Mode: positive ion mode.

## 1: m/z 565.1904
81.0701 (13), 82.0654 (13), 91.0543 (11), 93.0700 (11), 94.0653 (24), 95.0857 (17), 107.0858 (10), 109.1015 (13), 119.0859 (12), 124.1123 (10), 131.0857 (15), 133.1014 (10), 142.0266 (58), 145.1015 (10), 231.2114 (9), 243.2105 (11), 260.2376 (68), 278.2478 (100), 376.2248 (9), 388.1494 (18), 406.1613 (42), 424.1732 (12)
By mass alone: 145.1015 C11H13+, 133.1014 C10H13+, 131.0857 C10H11+, 124.1123 C8H14N+, 119.0859 C9H11+, 109.1015 C8H13+, 107.0858 C8H11+, 95.0857 C7H11+, 94.0653 C6H8N+, 93.0700 C7H9+, 91.0543 C7H7+, 82.0654 C5H8N+, 81.0701 C6H9+. Formula: undetermined. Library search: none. It comes off at 8.0 min.

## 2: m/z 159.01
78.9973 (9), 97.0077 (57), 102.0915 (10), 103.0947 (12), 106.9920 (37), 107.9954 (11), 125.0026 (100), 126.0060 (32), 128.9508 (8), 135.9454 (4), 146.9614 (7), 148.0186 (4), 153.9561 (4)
Reads as calcium adduct ion (CaC6H5N3+). It comes off at 8.1 min.

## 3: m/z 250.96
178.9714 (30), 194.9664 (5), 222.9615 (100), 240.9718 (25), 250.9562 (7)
Reads as inorganic or metal-containing ion. It comes off at 8.1 min.

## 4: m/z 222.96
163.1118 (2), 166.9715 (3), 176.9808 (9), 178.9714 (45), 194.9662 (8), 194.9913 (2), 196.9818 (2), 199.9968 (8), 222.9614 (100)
Reads as inorganic or metal-containing ion. It comes off at 8.2 min.

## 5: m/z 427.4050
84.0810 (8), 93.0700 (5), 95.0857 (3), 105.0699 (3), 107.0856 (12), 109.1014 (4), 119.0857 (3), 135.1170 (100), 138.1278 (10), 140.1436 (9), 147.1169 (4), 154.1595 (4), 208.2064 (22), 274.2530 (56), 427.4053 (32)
By mass alone: 140.1436 C9H18N+, 138.1278 C9H16N+, 135.1170 C10H15+, 107.0856 C8H11+, 84.0810 C5H10N+. Formula: undetermined. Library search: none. It comes off at 8.2 min.

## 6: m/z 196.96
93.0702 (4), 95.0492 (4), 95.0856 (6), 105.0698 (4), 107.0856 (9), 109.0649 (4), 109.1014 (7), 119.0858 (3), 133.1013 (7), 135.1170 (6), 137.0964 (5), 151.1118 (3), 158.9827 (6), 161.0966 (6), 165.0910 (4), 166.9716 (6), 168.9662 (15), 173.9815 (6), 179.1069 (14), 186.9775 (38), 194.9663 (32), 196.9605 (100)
Formula: undetermined. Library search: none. It comes off at 8.2 min.

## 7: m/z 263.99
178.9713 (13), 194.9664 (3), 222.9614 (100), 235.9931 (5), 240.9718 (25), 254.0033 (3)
Reads as inorganic or metal-containing ion. It comes off at 8.2 min.

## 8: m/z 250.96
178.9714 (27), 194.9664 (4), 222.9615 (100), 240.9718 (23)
Reads as inorganic or metal-containing ion. It comes off at 8.2 min.

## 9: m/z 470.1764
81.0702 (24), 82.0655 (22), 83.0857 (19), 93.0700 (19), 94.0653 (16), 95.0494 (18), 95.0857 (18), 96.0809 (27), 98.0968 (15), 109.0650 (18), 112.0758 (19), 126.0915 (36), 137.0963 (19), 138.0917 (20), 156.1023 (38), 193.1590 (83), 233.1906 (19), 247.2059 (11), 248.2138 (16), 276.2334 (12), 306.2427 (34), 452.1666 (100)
By mass alone: 156.1023 C8H14NO2+, 138.0917 C8H12NO+, 137.0963 C9H13O+, 126.0915 C7H12NO+, 112.0758 C6H10NO+, 109.0650 C7H9O+, 98.0968 C6H12N+, 96.0809 C6H10N+, 95.0857 C7H11+, 95.0494 C6H7O+, 94.0653 C6H8N+, 93.0700 C7H9+, 83.0857 C6H11+, 82.0655 C5H8N+, 81.0702 C6H9+. Formula: undetermined. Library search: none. It comes off at 8.3 min.

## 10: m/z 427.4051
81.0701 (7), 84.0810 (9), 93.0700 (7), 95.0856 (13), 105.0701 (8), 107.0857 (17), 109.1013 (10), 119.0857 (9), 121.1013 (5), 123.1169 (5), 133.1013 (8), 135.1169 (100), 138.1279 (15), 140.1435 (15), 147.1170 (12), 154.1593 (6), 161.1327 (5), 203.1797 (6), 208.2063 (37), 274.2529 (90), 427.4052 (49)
By mass alone: 154.1593 C10H20N+, 147.1170 C11H15+, 140.1435 C9H18N+, 138.1279 C9H16N+, 135.1169 C10H15+, 133.1013 C10H13+, 121.1013 C9H13+, 119.0857 C9H11+, 109.1013 C8H13+, 107.0857 C8H11+, 105.0701 C8H9+, 95.0856 C7H11+, 93.0700 C7H9+, 84.0810 C5H10N+, 81.0701 C6H9+. Formula: undetermined. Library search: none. It comes off at 8.3 min.

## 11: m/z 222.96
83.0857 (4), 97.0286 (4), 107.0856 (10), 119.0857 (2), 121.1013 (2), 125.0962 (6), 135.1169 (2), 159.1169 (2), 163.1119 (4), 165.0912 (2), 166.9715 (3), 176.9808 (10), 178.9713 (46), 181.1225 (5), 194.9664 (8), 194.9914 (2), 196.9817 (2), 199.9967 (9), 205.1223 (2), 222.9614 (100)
Formula: undetermined. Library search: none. It comes off at 8.3 min.

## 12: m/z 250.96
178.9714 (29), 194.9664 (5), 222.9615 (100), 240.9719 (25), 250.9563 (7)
Reads as inorganic or metal-containing ion. It comes off at 8.3 min.

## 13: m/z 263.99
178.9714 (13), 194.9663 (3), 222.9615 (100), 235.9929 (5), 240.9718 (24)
Reads as inorganic or metal-containing ion. It comes off at 8.3 min.

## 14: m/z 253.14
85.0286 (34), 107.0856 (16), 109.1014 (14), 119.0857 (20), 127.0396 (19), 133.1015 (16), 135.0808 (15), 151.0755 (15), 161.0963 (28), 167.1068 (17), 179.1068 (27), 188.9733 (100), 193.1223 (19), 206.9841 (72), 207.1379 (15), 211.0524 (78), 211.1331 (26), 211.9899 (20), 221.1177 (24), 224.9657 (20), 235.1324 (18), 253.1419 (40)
By mass alone: 109.1014 C8H13+, 85.0286 C4H5O2+. Formula: undetermined. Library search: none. It comes off at 8.3 min.

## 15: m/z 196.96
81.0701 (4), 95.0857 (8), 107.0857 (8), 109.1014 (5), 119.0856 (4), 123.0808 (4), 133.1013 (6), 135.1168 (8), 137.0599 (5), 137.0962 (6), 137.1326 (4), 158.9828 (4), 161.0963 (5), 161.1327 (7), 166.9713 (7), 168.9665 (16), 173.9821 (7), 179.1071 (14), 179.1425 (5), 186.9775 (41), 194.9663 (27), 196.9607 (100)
Formula: undetermined. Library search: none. It comes off at 8.4 min.

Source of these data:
Organism listed for the study: Pseudonitzschia
MS platform: Q-Exactive
Preparation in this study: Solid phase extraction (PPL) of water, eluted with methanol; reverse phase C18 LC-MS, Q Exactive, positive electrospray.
Setting: coastal seawater site
Extract: unfiltered
Material: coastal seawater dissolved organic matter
Study: Pseudonitzschia Metabolomes
Keywords: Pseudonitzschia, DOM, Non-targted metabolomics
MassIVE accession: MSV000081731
